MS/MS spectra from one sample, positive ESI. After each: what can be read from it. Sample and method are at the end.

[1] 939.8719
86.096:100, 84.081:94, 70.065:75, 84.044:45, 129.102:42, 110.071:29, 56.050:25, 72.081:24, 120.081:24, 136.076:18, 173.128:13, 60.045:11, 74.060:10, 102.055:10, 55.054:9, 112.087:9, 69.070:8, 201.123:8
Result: Low-mass fragments fit 173.128 C8H17N2O2+, 136.076 C8H10NO+, 129.102 C6H13N2O+, 120.081 C8H10N+, 112.087 C5H10N3+, 110.071 C5H8N3+, 102.055 C4H8NO2+, 86.096 C5H12N+, 84.081 C5H10N+, 84.044 C4H6NO+, 74.060 C3H8NO+, 72.081 C4H10N+, 70.065 C4H8N+, 69.070 C5H9+, 60.045 C2H6NO+, 56.050 C3H6N+, 55.054 C4H7+. It comes off at 313 s.

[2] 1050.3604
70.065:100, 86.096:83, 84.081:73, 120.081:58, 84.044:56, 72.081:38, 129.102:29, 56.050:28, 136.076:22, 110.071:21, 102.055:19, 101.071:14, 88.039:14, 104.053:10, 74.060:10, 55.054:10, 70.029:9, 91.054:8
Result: Low-mass fragments fit 136.076 C8H10NO+, 129.102 C6H13N2O+, 120.081 C8H10N+, 110.071 C5H8N3+, 102.055 C4H8NO2+, 101.071 C4H9N2O+, 91.054 C7H7+, 88.039 C3H6NO2+, 86.096 C5H12N+, 84.081 C5H10N+, 84.044 C4H6NO+, 74.060 C3H8NO+, 72.081 C4H10N+, 70.065 C4H8N+, 70.029 C3H4NO+, 56.050 C3H6N+, 55.054 C4H7+. It comes off at 310 s.

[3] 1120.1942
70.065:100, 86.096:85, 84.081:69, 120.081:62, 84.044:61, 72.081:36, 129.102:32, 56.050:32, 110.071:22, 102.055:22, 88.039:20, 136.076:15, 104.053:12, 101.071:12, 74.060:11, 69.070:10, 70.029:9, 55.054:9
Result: Low-mass fragments fit 136.076 C8H10NO+, 129.102 C6H13N2O+, 120.081 C8H10N+, 110.071 C5H8N3+, 102.055 C4H8NO2+, 101.071 C4H9N2O+, 88.039 C3H6NO2+, 86.096 C5H12N+, 84.081 C5H10N+, 84.044 C4H6NO+, 74.060 C3H8NO+, 72.081 C4H10N+, 70.065 C4H8N+, 70.029 C3H4NO+, 69.070 C5H9+, 56.050 C3H6N+, 55.054 C4H7+. It comes off at 314 s.

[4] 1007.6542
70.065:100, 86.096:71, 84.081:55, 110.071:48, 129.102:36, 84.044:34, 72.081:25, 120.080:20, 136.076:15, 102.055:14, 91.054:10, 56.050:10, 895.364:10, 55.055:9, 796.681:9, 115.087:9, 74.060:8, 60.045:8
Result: Low-mass fragments fit 136.076 C8H10NO+, 129.102 C6H13N2O+, 120.080 C8H10N+, 115.087 C5H11N2O+, 110.071 C5H8N3+, 102.055 C4H8NO2+, 91.054 C7H7+, 86.096 C5H12N+, 84.081 C5H10N+, 84.044 C4H6NO+, 74.060 C3H8NO+, 72.081 C4H10N+, 70.065 C4H8N+, 60.045 C2H6NO+, 56.050 C3H6N+, 55.055 C4H7+. It comes off at 296 s.

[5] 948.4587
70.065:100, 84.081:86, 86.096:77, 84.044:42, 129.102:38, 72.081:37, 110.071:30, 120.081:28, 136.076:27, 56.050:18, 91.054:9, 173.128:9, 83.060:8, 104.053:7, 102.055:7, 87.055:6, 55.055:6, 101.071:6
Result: Low-mass fragments fit 173.128 C8H17N2O2+, 136.076 C8H10NO+, 129.102 C6H13N2O+, 120.081 C8H10N+, 110.071 C5H8N3+, 102.055 C4H8NO2+, 101.071 C4H9N2O+, 91.054 C7H7+, 87.055 C3H7N2O+, 86.096 C5H12N+, 84.081 C5H10N+, 84.044 C4H6NO+, 83.060 C4H7N2+, 72.081 C4H10N+, 70.065 C4H8N+, 56.050 C3H6N+, 55.055 C4H7+. It comes off at 305 s.

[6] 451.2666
70.065:100 <C4H8N+>, 170.092:88 <C7H12N3O2+>, 267.145:87 <C12H19N4O3+>, 110.071:69 <C5H8N3+>, 86.096:64 <C5H12N+>, 451.267:33 <C21H35N6O5+ precursor>, 84.081:31 <C5H10N+>, 72.081:19 <C4H10N+>, 129.102:18 <C6H13N2O+>, 84.044:12 <C4H6NO+>, 157.133:10 <C8H17N2O+>, 120.081:9 <C8H10N+>, 235.119:8 <C11H15N4O2+>, 249.134:5 <C12H17N4O2+>, 74.060:4 <C3H8NO+>, 116.070:4 <C5H10NO2+>, 56.050:4, 136.076:4
Result: Ion formula probably C21H35N6O5+. The call may need more than this one scan. Confidence 0.56. It comes off at 204 s.

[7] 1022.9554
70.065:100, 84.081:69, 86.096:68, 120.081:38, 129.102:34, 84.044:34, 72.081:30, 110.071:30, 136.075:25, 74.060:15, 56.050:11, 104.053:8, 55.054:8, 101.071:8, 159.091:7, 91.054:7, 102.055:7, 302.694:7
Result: Low-mass fragments fit 129.102 C6H13N2O+, 120.081 C8H10N+, 110.071 C5H8N3+, 102.055 C4H8NO2+, 101.071 C4H9N2O+, 91.054 C7H7+, 86.096 C5H12N+, 84.081 C5H10N+, 84.044 C4H6NO+, 74.060 C3H8NO+, 72.081 C4H10N+, 70.065 C4H8N+, 56.050 C3H6N+, 55.054 C4H7+. It comes off at 303 s.

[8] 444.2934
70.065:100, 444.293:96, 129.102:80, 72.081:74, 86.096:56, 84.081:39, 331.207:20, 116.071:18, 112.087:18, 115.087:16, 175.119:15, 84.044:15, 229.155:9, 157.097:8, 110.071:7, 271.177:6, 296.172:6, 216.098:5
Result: Low-mass fragments fit 157.097 C7H13N2O2+, 129.102 C6H13N2O+, 116.071 C5H10NO2+, 115.087 C5H11N2O+, 112.087 C5H10N3+, 110.071 C5H8N3+, 86.096 C5H12N+, 84.081 C5H10N+, 84.044 C4H6NO+, 72.081 C4H10N+, 70.065 C4H8N+. It comes off at 215 s.

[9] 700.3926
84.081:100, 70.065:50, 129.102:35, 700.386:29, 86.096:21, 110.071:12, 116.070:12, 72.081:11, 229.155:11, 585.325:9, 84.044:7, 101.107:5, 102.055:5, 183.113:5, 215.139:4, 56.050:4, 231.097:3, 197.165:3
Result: Low-mass fragments fit 129.102 C6H13N2O+, 116.070 C5H10NO2+, 110.071 C5H8N3+, 102.055 C4H8NO2+, 101.107 C5H13N2+, 86.096 C5H12N+, 84.081 C5H10N+, 84.044 C4H6NO+, 72.081 C4H10N+, 70.065 C4H8N+. It comes off at 219 s.

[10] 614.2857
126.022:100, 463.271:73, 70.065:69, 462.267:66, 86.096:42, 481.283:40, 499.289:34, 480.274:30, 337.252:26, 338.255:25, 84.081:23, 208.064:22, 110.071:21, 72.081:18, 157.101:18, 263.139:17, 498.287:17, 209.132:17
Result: Tentatively 3-Sulfocholyltaurine, CC(CCC(=O)NCCS(=O)(=O)O)C1CCC2C3C(O)CC4CC(OS(=O)(=O)O)CCC4(C)C3CC(O)C12C or a related isomer (C26H45NO10S2, [M+NH4]+). Likely class: Steroids and steroid derivatives. What was isolated is the M+1 isotope of that ion. Confidence 0.51. It comes off at 279 s.

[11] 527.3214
70.065:100 <C4H8N+>, 229.154:67 <C11H21N2O3+>, 72.081:66 <C4H10N+>, 86.096:24 <C5H12N+>, 228.134:14 <C10H18N3O3+>, 299.171:11 <C13H23N4O4+>, 110.071:11 <C5H8N3+>, 84.081:10 <C5H10N+>, 129.102:8 <C6H13N2O+>, 300.192:8 <C14H26N3O4+>, 120.081:6 <C8H10N+>, 84.044:6 <C4H6NO+>, 200.140:6 <C9H18N3O2+>, 55.054:5 <C4H7+>, 183.113:5 <C9H15N2O2+>, 527.316:5 <C24H43N6O7+ precursor>, 271.176:5 <C12H23N4O3+>, 141.102:4 <C7H13N2O+>
Result: Likely formula C24H42N6O7 ([M+H]+, ion C24H43N6O7+). Confidence 0.78. It comes off at 245 s.

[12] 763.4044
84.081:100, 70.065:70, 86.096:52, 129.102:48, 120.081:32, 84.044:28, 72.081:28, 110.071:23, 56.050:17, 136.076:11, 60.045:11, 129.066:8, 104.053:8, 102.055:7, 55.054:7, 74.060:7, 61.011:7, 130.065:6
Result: Low-mass fragments fit 136.076 C8H10NO+, 130.065 C9H8N+, 129.102 C6H13N2O+, 129.066 C5H9N2O2+, 120.081 C8H10N+, 110.071 C5H8N3+, 102.055 C4H8NO2+, 86.096 C5H12N+, 84.081 C5H10N+, 84.044 C4H6NO+, 74.060 C3H8NO+, 72.081 C4H10N+, 70.065 C4H8N+, 60.045 C2H6NO+, 56.050 C3H6N+, 55.054 C4H7+. It comes off at 271 s.

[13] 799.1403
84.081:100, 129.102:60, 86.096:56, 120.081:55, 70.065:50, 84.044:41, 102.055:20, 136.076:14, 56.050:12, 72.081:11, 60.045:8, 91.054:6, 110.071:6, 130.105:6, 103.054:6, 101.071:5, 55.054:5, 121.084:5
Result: Low-mass fragments fit 136.076 C8H10NO+, 129.102 C6H13N2O+, 120.081 C8H10N+, 110.071 C5H8N3+, 103.054 C8H7+, 102.055 C4H8NO2+, 101.071 C4H9N2O+, 91.054 C7H7+, 86.096 C5H12N+, 84.081 C5H10N+, 84.044 C4H6NO+, 72.081 C4H10N+, 70.065 C4H8N+, 60.045 C2H6NO+, 56.050 C3H6N+, 55.054 C4H7+. It comes off at 310 s.

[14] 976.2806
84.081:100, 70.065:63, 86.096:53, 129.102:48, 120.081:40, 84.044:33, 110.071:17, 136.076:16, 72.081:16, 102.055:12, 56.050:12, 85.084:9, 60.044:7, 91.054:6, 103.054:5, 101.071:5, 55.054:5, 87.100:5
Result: Low-mass fragments fit 136.076 C8H10NO+, 129.102 C6H13N2O+, 120.081 C8H10N+, 110.071 C5H8N3+, 103.054 C8H7+, 102.055 C4H8NO2+, 101.071 C4H9N2O+, 91.054 C7H7+, 86.096 C5H12N+, 84.081 C5H10N+, 84.044 C4H6NO+, 72.081 C4H10N+, 70.065 C4H8N+, 60.044 C2H6NO+, 56.050 C3H6N+. It comes off at 314 s.

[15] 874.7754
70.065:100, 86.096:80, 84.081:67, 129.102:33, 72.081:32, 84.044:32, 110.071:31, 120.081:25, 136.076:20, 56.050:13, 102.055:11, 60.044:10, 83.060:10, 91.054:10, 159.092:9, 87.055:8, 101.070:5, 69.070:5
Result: Low-mass fragments fit 159.092 C10H11N2+, 136.076 C8H10NO+, 129.102 C6H13N2O+, 120.081 C8H10N+, 110.071 C5H8N3+, 102.055 C4H8NO2+, 101.070 C4H9N2O+, 91.054 C7H7+, 87.055 C3H7N2O+, 86.096 C5H12N+, 84.081 C5H10N+, 84.044 C4H6NO+, 83.060 C4H7N2+, 72.081 C4H10N+, 70.065 C4H8N+, 69.070 C5H9+, 60.044 C2H6NO+, 56.050 C3H6N+. It comes off at 305 s.

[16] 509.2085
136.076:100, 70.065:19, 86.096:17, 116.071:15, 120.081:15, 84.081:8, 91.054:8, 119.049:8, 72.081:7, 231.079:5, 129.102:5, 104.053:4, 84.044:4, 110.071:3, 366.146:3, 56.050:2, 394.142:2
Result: Low-mass fragments fit 136.076 C8H10NO+, 129.102 C6H13N2O+, 120.081 C8H10N+, 116.071 C5H10NO2+, 91.054 C7H7+, 86.096 C5H12N+, 84.081 C5H10N+, 72.081 C4H10N+, 70.065 C4H8N+. It comes off at 254 s.

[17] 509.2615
120.081:100 <C8H10N+>, 136.076:60 <C8H10NO+>, 279.170:39 <C15H23N2O3+>, 86.096:27 <C5H12N+>, 231.097:24 <C9H15N2O5+>, 203.102:22 <C8H15N2O4+>, 74.060:17 <C3H8NO+>, 70.065:17 <C4H8N+>, 84.044:13 <C4H6NO+>, 140.071:12 <C7H10NO2+>, 72.081:12 <C4H10N+>, 84.080:11 <C5H10N+>, 102.055:9 <C4H8NO2+>, 116.070:9 <C5H10NO2+>, 168.065:8 <C8H10NO3+>, 378.165:8 <C18H24N3O6+>, 56.050:8 <C3H6N+>, 185.092:6 <C8H13N2O3+>
Result: Ion formula probably C24H37N4O8+. This ion alone may not settle the call. Confidence 0.58. It comes off at 258 s.

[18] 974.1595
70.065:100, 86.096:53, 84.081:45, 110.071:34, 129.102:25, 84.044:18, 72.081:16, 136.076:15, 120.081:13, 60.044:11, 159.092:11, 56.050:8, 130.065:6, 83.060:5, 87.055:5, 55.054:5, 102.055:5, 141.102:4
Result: Low-mass fragments fit 159.092 C10H11N2+, 136.076 C8H10NO+, 130.065 C9H8N+, 129.102 C6H13N2O+, 120.081 C8H10N+, 110.071 C5H8N3+, 87.055 C3H7N2O+, 86.096 C5H12N+, 84.081 C5H10N+, 84.044 C4H6NO+, 83.060 C4H7N2+, 72.081 C4H10N+, 70.065 C4H8N+, 60.044 C2H6NO+, 56.050 C3H6N+, 55.054 C4H7+. It comes off at 295 s.

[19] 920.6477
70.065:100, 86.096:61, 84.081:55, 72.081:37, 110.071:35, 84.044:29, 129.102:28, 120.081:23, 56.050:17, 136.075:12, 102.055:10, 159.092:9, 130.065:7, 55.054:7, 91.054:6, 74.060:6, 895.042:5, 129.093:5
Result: Low-mass fragments fit 159.092 C10H11N2+, 136.075 C8H10NO+, 130.065 C9H8N+, 120.081 C8H10N+, 110.071 C5H8N3+, 102.055 C4H8NO2+, 91.054 C7H7+, 86.096 C5H12N+, 84.081 C5H10N+, 84.044 C4H6NO+, 74.060 C3H8NO+, 72.081 C4H10N+, 70.065 C4H8N+, 56.050 C3H6N+, 55.054 C4H7+. It comes off at 301 s.

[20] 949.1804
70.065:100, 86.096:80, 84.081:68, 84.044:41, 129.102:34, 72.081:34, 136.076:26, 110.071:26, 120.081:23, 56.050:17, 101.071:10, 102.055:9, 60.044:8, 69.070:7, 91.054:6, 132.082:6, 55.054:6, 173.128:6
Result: Low-mass fragments fit 136.076 C8H10NO+, 129.102 C6H13N2O+, 120.081 C8H10N+, 110.071 C5H8N3+, 102.055 C4H8NO2+, 101.071 C4H9N2O+, 91.054 C7H7+, 86.096 C5H12N+, 84.081 C5H10N+, 84.044 C4H6NO+, 72.081 C4H10N+, 70.065 C4H8N+, 69.070 C5H9+, 60.044 C2H6NO+, 56.050 C3H6N+, 55.054 C4H7+. It comes off at 302 s.

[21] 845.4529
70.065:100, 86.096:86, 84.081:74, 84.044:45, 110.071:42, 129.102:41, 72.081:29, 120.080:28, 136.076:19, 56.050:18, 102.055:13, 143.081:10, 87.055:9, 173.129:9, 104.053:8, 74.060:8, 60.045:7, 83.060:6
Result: Low-mass fragments fit 173.129 C8H17N2O2+, 143.081 C6H11N2O2+, 136.076 C8H10NO+, 129.102 C6H13N2O+, 120.080 C8H10N+, 110.071 C5H8N3+, 102.055 C4H8NO2+, 87.055 C3H7N2O+, 86.096 C5H12N+, 84.081 C5H10N+, 84.044 C4H6NO+, 83.060 C4H7N2+, 74.060 C3H8NO+, 72.081 C4H10N+, 70.065 C4H8N+, 60.045 C2H6NO+, 56.050 C3H6N+. It comes off at 314 s.

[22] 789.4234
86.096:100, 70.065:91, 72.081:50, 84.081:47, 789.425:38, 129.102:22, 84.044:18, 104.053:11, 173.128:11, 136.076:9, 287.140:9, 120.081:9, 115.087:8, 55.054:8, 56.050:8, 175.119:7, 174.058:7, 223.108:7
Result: Low-mass fragments fit 173.128 C8H17N2O2+, 136.076 C8H10NO+, 129.102 C6H13N2O+, 120.081 C8H10N+, 115.087 C5H11N2O+, 86.096 C5H12N+, 84.081 C5H10N+, 84.044 C4H6NO+, 72.081 C4H10N+, 70.065 C4H8N+, 56.050 C3H6N+, 55.054 C4H7+. It comes off at 262 s.

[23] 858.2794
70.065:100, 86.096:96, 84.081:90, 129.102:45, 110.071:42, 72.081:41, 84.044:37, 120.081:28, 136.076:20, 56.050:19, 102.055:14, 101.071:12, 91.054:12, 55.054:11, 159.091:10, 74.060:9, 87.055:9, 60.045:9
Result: Low-mass fragments fit 136.076 C8H10NO+, 129.102 C6H13N2O+, 120.081 C8H10N+, 110.071 C5H8N3+, 102.055 C4H8NO2+, 101.071 C4H9N2O+, 91.054 C7H7+, 87.055 C3H7N2O+, 86.096 C5H12N+, 84.081 C5H10N+, 84.044 C4H6NO+, 74.060 C3H8NO+, 72.081 C4H10N+, 70.065 C4H8N+, 60.045 C2H6NO+, 56.050 C3H6N+, 55.054 C4H7+. It comes off at 311 s.

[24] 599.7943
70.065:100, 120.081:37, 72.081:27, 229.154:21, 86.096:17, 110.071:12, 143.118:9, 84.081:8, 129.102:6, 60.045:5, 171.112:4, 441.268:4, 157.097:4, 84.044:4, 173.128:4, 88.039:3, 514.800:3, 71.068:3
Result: Low-mass fragments fit 143.118 C7H15N2O+, 129.102 C6H13N2O+, 120.081 C8H10N+, 110.071 C5H8N3+, 86.096 C5H12N+, 84.081 C5H10N+, 72.081 C4H10N+, 70.065 C4H8N+. It comes off at 245 s.

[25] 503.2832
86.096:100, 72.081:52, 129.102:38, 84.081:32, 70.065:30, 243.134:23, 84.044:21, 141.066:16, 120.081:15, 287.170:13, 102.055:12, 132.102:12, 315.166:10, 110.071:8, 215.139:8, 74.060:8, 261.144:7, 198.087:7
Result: Low-mass fragments fit 141.066 C6H9N2O2+, 132.102 C6H14NO2+, 129.102 C6H13N2O+, 120.081 C8H10N+, 110.071 C5H8N3+, 102.055 C4H8NO2+, 86.096 C5H12N+, 84.081 C5H10N+, 84.044 C4H6NO+, 74.060 C3H8NO+, 72.081 C4H10N+, 70.065 C4H8N+. Candidate ion formulas, none certain: C24H40N4NaO6+ 0.14. It comes off at 235 s.

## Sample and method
Source: Mus musculus
Instrument: Q Exactive
Project: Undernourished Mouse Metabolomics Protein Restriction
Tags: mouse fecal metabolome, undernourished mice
